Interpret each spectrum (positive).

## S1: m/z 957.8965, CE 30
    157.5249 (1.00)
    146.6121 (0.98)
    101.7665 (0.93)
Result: Ion formula probably C61H117N2O5+. This ion alone may not settle the call. Some main peaks are unassigned, so the spectrum may be mixed. Elutes at 21.7 min.

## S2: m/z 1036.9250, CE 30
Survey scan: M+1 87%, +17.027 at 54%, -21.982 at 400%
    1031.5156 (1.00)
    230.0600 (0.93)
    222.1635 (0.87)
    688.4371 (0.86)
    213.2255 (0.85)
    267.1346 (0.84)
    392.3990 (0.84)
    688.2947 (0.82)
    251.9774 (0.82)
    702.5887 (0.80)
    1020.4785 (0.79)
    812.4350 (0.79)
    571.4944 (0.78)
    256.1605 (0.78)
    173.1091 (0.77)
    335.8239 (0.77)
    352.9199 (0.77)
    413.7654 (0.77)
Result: Composition C67H122NO6+; not identified further. A better scan would help confirm this. Some main peaks are unassigned, so the spectrum may be mixed. Elutes at 21.7 min.

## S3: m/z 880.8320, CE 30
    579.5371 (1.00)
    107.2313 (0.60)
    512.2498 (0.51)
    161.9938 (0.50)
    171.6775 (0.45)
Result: Ion formula probably C55H110NO6+. Some main peaks are unassigned, so the spectrum may be mixed. The spectrum may be mixed. Elutes at 21.7 min.

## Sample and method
Organism or sample type: Caenorhabditis elegans
Instrument: Thermo Orbitrap ID-X Tribrid
Sample: medium: NGM plates with OP50, 51 mM NaCl; method: positive mode lipidomics, C18; time: day 1 adult; genotype: osm-8(dr170) mutant; material: whole worms (day 1 adults); chromatography: Reversed phase; Thermo Accucore Vanquish C18+ UHPLC (100 x 2.1mm, 1.5um)
Project: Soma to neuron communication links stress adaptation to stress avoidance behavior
